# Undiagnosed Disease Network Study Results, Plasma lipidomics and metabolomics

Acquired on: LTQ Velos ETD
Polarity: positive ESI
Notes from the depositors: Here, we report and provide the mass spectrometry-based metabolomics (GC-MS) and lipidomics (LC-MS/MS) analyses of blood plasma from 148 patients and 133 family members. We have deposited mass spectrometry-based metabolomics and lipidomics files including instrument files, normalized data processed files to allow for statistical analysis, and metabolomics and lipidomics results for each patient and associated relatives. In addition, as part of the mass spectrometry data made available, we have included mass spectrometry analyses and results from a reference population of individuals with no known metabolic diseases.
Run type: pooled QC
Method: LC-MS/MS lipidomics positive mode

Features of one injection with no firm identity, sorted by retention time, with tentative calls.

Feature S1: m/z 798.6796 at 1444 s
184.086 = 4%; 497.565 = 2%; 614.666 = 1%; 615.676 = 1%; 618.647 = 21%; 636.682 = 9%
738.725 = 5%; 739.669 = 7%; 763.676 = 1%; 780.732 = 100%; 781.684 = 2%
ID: Composition C47H92NO8+; not identified further. This scan alone may not settle the call. Much of the strong signal is not assigned to this ion.

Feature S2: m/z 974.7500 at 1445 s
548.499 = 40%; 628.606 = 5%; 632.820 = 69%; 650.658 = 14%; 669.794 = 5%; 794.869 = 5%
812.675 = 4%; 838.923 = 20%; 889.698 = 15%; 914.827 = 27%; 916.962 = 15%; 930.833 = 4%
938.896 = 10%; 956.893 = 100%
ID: Ion formula probably C54H104NO13+. This scan alone may not settle the call. Much of the strong signal is not assigned to this ion.

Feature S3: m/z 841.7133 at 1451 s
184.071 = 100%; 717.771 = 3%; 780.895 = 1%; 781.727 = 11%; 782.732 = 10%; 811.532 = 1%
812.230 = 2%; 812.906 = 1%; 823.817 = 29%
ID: Ion formula probably C49H98N2O6P+. Much of the strong signal is not assigned to this ion.

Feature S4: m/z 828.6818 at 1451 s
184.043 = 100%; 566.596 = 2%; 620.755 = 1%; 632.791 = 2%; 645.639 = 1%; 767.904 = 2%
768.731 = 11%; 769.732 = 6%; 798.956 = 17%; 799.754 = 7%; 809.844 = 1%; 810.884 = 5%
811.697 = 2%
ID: Composition C48H95NO7P+; not identified further. This scan alone may not settle the call. Confidence 0.98.

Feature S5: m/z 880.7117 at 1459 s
184.060 = 100% C8H10NO4+; 185.046 = 2%; 579.608 = 1%; 592.497 = 3%; 696.625 = 1%; 697.647 = 3%
820.561 = 7%; 821.634 = 8%; 850.287 = 2%; 861.749 = 2%; 862.854 = 5%; 863.759 = 1%
870.825 = 1%; 871.828 = 2%
ID: A weak lead: PC O-44:4, C52H98NO7P, [M+H]+. This scan alone may not settle the call. Confidence 0.70.

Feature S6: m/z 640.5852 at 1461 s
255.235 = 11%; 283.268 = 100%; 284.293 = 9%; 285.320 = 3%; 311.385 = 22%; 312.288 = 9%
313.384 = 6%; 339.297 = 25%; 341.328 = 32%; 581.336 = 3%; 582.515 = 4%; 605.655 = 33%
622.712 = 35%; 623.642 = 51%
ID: Ion formula probably C39H78NO5+. Much of the strong signal is not assigned to this ion.

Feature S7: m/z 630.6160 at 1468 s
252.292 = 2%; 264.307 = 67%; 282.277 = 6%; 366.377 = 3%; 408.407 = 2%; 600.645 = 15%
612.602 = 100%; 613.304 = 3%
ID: Ion formula probably C42H80NO2+. This scan alone may not settle the call.

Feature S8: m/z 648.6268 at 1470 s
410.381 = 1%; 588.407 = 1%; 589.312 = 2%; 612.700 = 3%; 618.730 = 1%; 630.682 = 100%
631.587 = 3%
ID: Composition C42H82NO3+; not identified further. This scan alone may not settle the call. Much of the strong signal is not assigned to this ion.

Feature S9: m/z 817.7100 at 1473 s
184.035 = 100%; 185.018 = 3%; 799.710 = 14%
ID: Ion formula probably C47H98N2O6P+. This scan alone may not settle the call.

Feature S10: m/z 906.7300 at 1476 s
184.003 = 100%; 185.070 = 4%; 311.372 = 4%; 340.999 = 4%; 355.111 = 11%; 429.017 = 21%
592.476 = 11%; 845.892 = 7%; 846.724 = 15%; 847.692 = 17% C52H96O6P+ (loss of C2H5NO); 871.812 = 8%; 887.957 = 8%
888.864 = 17%; 889.877 = 10%
ID: Probably PC O-46:5, C54H100NO7P, as [M+H]+. This scan alone may not settle the call. Confidence 0.71.

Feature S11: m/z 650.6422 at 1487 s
95.085 = 3%; 109.101 = 2%; 254.284 = 2%; 266.284 = 21% C18H36N+; 268.299 = 2%; 284.294 = 40% C18H38NO+
302.305 = 8% C18H40NO2+; 349.346 = 2%; 366.372 = 3%; 442.294 = 2%; 443.298 = 2%; 614.623 = 7% C42H80NO+ (loss of 2 H2O)
632.633 = 100% C42H82NO2+ (loss of H2O); 650.644 = 4% C42H84NO3+ (precursor)
ID: A weak lead: Cer 42:1;O2, C42H83NO3, [M+H]+. Confidence 0.67.

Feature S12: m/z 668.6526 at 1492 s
264.268 = 41% C18H34N+; 265.253 = 15% C18H33O+; 282.279 = 64% C18H36NO+; 283.263 = 43% C18H35O2+; 300.289 = 64% C18H38NO2+; 301.293 = 7%
311.294 = 43% C20H39O2+; 312.297 = 6%; 318.300 = 27% C18H40NO3+; 368.388 = 19% C24H50NO+; 632.634 = 22% C42H82NO2+ (loss of 2 H2O); 633.637 = 6%
650.644 = 100% C42H84NO3+ (loss of H2O); 651.648 = 27%
ID: Probably Cer 42:0;O3, C42H85NO4, as [M+H]+. Confidence 0.75.

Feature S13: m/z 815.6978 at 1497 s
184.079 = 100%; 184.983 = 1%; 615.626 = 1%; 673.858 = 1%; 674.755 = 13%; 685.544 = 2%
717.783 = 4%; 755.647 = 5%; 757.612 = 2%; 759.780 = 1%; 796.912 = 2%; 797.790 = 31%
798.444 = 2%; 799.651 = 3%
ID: Ion formula probably C47H96N2O6P+. This scan alone may not settle the call. Much of the strong signal is not assigned to this ion.

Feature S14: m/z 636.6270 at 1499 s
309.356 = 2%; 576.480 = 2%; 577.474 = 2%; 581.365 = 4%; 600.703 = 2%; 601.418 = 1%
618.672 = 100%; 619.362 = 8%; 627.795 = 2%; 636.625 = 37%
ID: Composition C41H82NO3+; not identified further. This scan alone may not settle the call. Much of the strong signal is not assigned to this ion.

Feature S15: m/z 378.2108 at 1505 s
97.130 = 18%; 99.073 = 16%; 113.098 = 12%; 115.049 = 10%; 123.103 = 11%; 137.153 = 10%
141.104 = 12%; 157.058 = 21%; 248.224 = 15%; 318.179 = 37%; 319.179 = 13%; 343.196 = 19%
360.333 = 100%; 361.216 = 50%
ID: Ion formula probably C17H32NO8+. This scan alone may not settle the call.

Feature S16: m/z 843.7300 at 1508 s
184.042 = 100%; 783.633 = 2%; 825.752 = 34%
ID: Ion formula probably C49H100N2O6P+. This scan alone may not settle the call.

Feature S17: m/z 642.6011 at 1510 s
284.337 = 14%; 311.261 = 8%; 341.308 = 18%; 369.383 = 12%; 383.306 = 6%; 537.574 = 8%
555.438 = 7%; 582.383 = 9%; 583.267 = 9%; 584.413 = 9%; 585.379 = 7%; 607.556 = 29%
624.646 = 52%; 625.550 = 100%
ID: Ion formula probably C39H80NO5+.

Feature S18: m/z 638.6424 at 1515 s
95.085 = 2%; 109.101 = 1%; 252.268 = 1%; 254.284 = 1%; 266.284 = 17% C18H36N+; 270.279 = 2%
283.263 = 11% C18H35O2+; 284.294 = 33% C18H38NO+; 298.309 = 1%; 302.305 = 8% C18H40NO2+; 311.294 = 11% C20H39O2+; 354.372 = 16% C23H48NO+
602.623 = 7% C41H80NO+ (loss of 2 H2O); 620.633 = 100% C41H82NO2+ (loss of H2O)
ID: Probably Cer 41:0;O2, C41H83NO3, as [M+H]+. Confidence 0.82.

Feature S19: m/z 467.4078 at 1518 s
95.085 = 44% C7H11+; 97.101 = 9% C7H13+; 109.101 = 34% C8H13+; 111.116 = 6% C8H15+; 123.117 = 15% C9H15+; 137.132 = 8% C10H17+
155.143 = 9% C10H19O+; 165.163 = 3% C12H21+; 183.174 = 22% C12H23O+; 193.195 = 2% C14H25+; 211.205 = 15% C14H27O+; 223.093 = 2%
239.236 = 2% C16H31O+; 467.408 = 100% C29H55O4+ (precursor)
ID: Ion formula probably C29H55O4+.

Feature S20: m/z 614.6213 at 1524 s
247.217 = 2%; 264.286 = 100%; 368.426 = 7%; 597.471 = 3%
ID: Ion formula probably C42H80NO+. This scan alone may not settle the call. Much of the strong signal is not assigned to this ion.

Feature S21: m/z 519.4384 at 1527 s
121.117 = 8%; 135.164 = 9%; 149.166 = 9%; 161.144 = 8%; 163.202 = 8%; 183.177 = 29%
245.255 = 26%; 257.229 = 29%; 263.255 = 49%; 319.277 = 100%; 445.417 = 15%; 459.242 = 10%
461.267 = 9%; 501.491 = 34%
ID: Ion formula probably C33H59O4+. This scan alone may not settle the call.

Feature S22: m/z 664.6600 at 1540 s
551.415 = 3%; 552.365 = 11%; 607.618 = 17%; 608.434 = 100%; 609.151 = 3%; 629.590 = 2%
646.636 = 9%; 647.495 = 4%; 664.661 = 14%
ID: Ion formula probably C43H86NO3+. This scan alone may not settle the call. Much of the strong signal is not assigned to this ion.

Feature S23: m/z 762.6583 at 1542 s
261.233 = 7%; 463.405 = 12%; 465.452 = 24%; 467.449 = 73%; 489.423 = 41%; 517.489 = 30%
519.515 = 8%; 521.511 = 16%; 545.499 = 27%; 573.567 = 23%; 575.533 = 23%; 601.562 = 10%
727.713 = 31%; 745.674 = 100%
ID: Ion formula probably C47H88NO6+.

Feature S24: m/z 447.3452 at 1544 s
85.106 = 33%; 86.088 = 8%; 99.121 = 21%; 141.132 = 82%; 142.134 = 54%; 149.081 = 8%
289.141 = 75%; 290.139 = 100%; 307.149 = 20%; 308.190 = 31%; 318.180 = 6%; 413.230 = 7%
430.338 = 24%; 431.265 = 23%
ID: Ion formula probably C28H47O4+. Much of the strong signal is not assigned to this ion.

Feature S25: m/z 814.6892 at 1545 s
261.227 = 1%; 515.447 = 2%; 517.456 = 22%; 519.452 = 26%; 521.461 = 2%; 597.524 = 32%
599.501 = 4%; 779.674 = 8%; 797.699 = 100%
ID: Ion formula probably C51H92NO6+. This scan alone may not settle the call. Much of the strong signal is not assigned to this ion.

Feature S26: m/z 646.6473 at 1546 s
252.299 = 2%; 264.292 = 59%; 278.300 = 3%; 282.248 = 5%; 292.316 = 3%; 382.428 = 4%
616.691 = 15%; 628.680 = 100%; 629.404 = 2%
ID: Composition C43H84NO2+; not identified further. This scan alone may not settle the call. Much of the strong signal is not assigned to this ion.

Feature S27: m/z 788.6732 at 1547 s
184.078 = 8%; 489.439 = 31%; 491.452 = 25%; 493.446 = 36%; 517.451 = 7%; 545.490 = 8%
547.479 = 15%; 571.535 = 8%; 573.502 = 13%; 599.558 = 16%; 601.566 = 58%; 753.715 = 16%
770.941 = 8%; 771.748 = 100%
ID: Ion formula probably C49H90NO6+.

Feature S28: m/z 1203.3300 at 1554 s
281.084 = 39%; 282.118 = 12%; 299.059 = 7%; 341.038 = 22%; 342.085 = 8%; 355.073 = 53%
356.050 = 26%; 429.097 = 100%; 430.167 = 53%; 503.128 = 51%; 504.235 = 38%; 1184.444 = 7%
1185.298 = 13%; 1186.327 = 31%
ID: Likely siloxane background ion. This scan alone may not settle the call. Confidence 0.93.

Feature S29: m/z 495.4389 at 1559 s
95.085 = 39% C7H11+; 97.101 = 9% C7H13+; 109.101 = 33% C8H13+; 111.116 = 4% C8H15+; 123.117 = 14% C9H15+; 137.132 = 5% C10H17+
165.163 = 5% C12H21+; 183.174 = 19% C12H23O+; 211.205 = 7% C14H27O+; 221.226 = 2% C16H29+; 239.237 = 10% C16H31O+; 383.140 = 8%
439.202 = 18%; 495.439 = 100% C31H59O4+ (precursor)
ID: Ion formula probably C31H59O4+.
